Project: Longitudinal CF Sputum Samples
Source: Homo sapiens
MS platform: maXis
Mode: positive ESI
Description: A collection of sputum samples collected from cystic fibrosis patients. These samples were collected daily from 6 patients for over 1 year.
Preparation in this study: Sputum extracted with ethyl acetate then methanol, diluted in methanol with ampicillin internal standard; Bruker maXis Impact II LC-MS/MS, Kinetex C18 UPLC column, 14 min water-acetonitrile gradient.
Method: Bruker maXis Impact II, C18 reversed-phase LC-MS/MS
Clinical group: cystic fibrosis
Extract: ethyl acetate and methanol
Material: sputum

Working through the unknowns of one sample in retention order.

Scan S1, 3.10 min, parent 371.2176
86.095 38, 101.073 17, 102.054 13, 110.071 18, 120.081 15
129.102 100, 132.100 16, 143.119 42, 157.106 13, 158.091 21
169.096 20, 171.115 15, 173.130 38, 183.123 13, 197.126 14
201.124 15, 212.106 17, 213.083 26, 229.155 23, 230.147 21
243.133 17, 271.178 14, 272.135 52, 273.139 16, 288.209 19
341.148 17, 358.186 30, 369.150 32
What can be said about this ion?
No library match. No confident formula. Low-mass fragments fit 120.081 C8H10N+, 102.054 C4H8NO2+, 86.095 C5H12N+. Commonly read as 86.095 (leucine or isoleucine immonium), though other structures fit.

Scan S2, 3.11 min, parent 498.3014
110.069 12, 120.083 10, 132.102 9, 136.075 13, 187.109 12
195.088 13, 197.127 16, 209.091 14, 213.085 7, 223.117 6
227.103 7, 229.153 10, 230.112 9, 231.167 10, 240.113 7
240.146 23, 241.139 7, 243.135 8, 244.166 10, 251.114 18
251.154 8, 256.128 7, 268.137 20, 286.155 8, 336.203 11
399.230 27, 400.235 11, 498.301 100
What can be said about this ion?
Ion C22H40N7O6+, likely [M+H]+ of C22H39N7O6; structure open. A better scan would help confirm this.
Ranked candidates for C22H39N7O6 [M+H]+: CC(C)CC(NC(=O)C(CCCNC(=N)N)NC(=O)C1CCC(=O)N1)C(=O)NC(C(=O)O)C(C)C (in silico) 0.10 | CCC(C)C(NC(=O)C(CCCNC(=N)N)NC(=O)C1CCC(=O)N1)C(=O)NC(C(=O)O)C(C)C (in silico) 0.04 | other 0.86
Peaks: 132.102 = C6H14NO2+ | 136.075 = C8H10NO+ | 197.127 = C10H17N2O2+ | 209.091 = C10H13N2O3+ | 229.153 = C11H21N2O3+ | 240.113 = C14H14N3O+ | 251.114 = C11H15N4O3+ | 251.154 = C17H19N2+ | 399.230 = C17H31N6O5+ (C5H9NO lost) | 498.301 = precursor

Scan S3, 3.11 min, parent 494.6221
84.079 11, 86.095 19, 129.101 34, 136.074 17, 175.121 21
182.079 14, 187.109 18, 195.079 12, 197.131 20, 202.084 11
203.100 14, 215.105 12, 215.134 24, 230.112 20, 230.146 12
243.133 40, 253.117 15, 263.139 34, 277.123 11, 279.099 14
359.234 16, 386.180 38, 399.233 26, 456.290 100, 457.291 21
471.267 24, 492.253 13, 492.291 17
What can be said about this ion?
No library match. No confident formula. Low-mass fragments fit 86.095 C5H12N+, 84.079 C5H10N+. Commonly read as 86.095 (leucine or isoleucine immonium), though other structures fit.

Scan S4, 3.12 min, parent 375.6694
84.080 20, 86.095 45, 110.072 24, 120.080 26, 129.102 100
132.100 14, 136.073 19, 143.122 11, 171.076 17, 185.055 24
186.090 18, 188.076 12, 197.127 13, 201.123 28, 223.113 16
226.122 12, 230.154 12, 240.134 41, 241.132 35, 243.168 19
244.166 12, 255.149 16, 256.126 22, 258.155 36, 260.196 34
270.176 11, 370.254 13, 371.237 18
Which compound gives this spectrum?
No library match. No confident formula. Low-mass fragments fit 129.102 C6H13N2O+, 120.080 C8H10N+, 86.095 C5H12N+, 84.080 C5H10N+. Commonly read as 120.080 (phenylalanine immonium), 86.095 (leucine or isoleucine immonium), 84.080 (lysine or pipecolate immonium), though other structures fit.

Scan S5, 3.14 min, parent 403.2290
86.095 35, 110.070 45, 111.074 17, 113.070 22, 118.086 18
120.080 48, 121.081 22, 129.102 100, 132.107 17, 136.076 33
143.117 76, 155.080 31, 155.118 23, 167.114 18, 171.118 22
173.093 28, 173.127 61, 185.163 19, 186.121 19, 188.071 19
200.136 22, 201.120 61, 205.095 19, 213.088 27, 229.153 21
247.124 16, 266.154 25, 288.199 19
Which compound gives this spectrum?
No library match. No confident formula. Low-mass fragments fit 155.118 C8H15N2O+, 120.080 C8H10N+, 118.086 C5H12NO2+, 86.095 C5H12N+. Commonly read as 120.080 (phenylalanine immonium), 86.095 (leucine or isoleucine immonium), though other structures fit.

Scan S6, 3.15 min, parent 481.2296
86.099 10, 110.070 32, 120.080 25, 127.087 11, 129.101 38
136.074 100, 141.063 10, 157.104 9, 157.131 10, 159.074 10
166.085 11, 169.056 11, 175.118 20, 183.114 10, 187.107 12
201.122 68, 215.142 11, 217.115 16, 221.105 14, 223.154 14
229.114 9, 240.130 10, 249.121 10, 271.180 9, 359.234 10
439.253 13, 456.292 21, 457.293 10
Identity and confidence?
Ion C22H33N4O8+, likely [M+H]+ of C22H32N4O8; structure open. Class: Polypeptides. A better scan would help confirm this.
Ranked candidates for C22H32N4O8 [M+H]+: CC(C)CC(NC(=O)C(N)CC(=O)O)C(=O)NC(Cc1ccc(O)cc1)C(=O)NC(C)C(=O)O (in silico) 0.08 | CCC(C)C(NC(=O)C(N)CC(=O)O)C(=O)NC(Cc1ccc(O)cc1)C(=O)NC(C)C(=O)O (in silico) 0.05 | other 0.87
Peaks: 110.070 = C5H8N3+ | 120.080 = C8H10N+ | 127.087 = C6H11N2O+ | 129.101 = C6H13N2O+ | 136.074 = C8H10NO+ | 166.085 = C9H12NO2+ | 175.118 = C6H15N4O2+ | 187.107 = C8H15N2O3+ | 201.122 = C9H17N2O3+ | 215.142 = C15H19O+ | 217.115 = C9H17N2O4+ | 221.105 = C15H13N2+ | 229.114 = C5H17N4O6+ | 249.121 = C13H17N2O3+ | 271.180 = C17H23N2O+

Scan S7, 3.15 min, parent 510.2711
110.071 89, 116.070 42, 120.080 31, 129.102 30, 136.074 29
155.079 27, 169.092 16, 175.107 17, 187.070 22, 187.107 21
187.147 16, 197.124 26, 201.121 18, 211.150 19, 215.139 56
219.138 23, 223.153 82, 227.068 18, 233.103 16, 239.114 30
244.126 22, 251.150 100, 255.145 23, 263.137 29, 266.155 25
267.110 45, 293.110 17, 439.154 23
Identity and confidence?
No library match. No confident formula. Low-mass fragments fit 120.080 C8H10N+, 116.070 C5H10NO2+. Commonly read as 120.080 (phenylalanine immonium), though other structures fit.

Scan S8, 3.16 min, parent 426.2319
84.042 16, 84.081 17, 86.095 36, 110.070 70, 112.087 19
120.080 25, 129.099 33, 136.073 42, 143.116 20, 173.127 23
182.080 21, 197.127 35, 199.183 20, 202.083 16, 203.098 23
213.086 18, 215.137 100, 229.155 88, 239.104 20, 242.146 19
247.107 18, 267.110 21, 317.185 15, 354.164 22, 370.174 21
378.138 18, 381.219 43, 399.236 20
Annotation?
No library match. No confident formula. Low-mass fragments fit 86.095 C5H12N+, 84.081 C5H10N+. Commonly read as 86.095 (leucine or isoleucine immonium), 84.081 (lysine or pipecolate immonium), though other structures fit.

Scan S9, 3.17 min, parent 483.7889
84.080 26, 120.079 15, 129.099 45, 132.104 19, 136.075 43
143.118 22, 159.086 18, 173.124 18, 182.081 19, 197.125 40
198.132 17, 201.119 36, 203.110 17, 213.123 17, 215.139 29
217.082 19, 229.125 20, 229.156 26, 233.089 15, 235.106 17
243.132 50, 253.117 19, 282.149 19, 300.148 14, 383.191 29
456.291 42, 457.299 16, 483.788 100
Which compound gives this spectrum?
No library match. No confident formula. Low-mass fragments fit 143.118 C7H15N2O+, 84.080 C5H10N+. Commonly read as 84.080 (lysine or pipecolate immonium), though other structures fit.

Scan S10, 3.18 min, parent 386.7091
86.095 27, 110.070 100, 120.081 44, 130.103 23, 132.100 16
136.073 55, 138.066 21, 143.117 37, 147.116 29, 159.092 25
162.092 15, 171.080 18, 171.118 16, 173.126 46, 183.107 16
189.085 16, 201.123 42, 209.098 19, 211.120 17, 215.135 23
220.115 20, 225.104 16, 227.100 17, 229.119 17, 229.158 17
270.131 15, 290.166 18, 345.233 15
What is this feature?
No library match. No confident formula. Low-mass fragments fit 147.116 C11H15+, 120.081 C8H10N+, 86.095 C5H12N+. Commonly read as 120.081 (phenylalanine immonium), 86.095 (leucine or isoleucine immonium), though other structures fit.

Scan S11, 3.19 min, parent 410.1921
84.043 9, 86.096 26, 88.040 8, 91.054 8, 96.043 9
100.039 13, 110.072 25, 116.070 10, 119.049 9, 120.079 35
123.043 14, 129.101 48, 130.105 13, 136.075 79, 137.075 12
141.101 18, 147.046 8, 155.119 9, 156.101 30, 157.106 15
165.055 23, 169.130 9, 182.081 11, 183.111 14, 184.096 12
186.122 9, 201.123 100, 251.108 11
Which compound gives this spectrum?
Tentatively Leu-Asp-Tyr, CC(C)CC(N)C(=O)NC(CC(=O)O)C(=O)NC(Cc1ccc(O)cc1)C(=O)O or a related isomer (C19H27N3O7, [M+H]+). Class: Polypeptides.
Peaks: 84.043 = C4H6NO+ | 86.096 = C5H12N+ | 88.040 = C3H6NO2+ | 91.054 = C7H7+ | 96.043 = C5H6NO+ | 100.039 = C4H6NO2+ | 116.070 = C5H10NO2+ | 119.049 = C8H7O+ | 123.043 = C7H7O2+ | 129.101 = C6H13N2O+ | 136.075 = C8H10NO+ | 141.101 = C7H13N2O+ | 156.101 = C8H14NO2+ | 165.055 = C9H9O3+ | 182.081 = C9H12NO3+ | 183.111 = C9H15N2O2+ | 184.096 = C9H14NO3+ | 186.122 = C8H16N3O2+ | 201.123 = C9H17N2O3+

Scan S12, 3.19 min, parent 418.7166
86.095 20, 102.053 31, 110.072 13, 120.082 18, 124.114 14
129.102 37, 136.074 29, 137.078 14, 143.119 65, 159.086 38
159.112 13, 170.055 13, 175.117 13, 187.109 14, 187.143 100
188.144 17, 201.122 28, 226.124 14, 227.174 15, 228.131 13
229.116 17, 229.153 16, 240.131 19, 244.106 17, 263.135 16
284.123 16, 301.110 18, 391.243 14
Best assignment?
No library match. No confident formula. Low-mass fragments fit 102.053 C4H8NO2+, 86.095 C5H12N+. Commonly read as 86.095 (leucine or isoleucine immonium), though other structures fit.

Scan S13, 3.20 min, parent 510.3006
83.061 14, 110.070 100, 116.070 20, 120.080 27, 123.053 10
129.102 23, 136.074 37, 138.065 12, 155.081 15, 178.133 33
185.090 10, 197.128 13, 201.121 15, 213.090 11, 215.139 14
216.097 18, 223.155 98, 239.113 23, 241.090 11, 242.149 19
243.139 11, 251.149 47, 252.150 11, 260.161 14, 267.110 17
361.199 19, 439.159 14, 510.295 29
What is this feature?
Ion C23H40N7O6+, likely [M+H]+ of C23H39N7O6; structure open.
Peaks: 83.061 = C4H7N2+ | 110.070 = C5H8N3+ | 116.070 = C5H10NO2+ | 120.080 = C8H10N+ | 129.102 = C6H13N2O+ | 138.065 = C6H8N3O+ | 155.081 = C7H11N2O2+ | 178.133 = C10H16N3+ | 197.128 = C10H17N2O2+ | 213.090 = C14H13O2+ | 215.139 = C10H19N2O3+ | 223.155 = C11H19N4O+ | 239.113 = C10H15N4O3+ | 242.149 = C11H20N3O3+ | 510.295 = precursor

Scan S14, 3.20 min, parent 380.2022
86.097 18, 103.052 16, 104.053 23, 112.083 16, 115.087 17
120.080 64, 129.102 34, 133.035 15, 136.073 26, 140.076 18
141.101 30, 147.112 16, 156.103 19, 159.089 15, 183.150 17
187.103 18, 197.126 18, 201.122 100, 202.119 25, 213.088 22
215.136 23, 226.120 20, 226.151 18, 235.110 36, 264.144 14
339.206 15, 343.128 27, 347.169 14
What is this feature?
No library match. No confident formula. Low-mass fragments fit 120.080 C8H10N+, 115.087 C5H11N2O+, 86.097 C5H12N+. Commonly read as 120.080 (phenylalanine immonium), 86.097 (leucine or isoleucine immonium), though other structures fit.

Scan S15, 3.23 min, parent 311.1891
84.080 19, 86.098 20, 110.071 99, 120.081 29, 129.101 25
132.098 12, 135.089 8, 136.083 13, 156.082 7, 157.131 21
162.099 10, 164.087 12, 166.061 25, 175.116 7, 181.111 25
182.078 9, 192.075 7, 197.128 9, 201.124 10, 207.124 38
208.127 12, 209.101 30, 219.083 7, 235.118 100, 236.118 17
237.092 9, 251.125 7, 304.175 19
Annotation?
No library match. No confident formula. Low-mass fragments fit 120.081 C8H10N+, 84.080 C5H10N+. Commonly read as 120.081 (phenylalanine immonium), 84.080 (lysine or pipecolate immonium), though other structures fit.
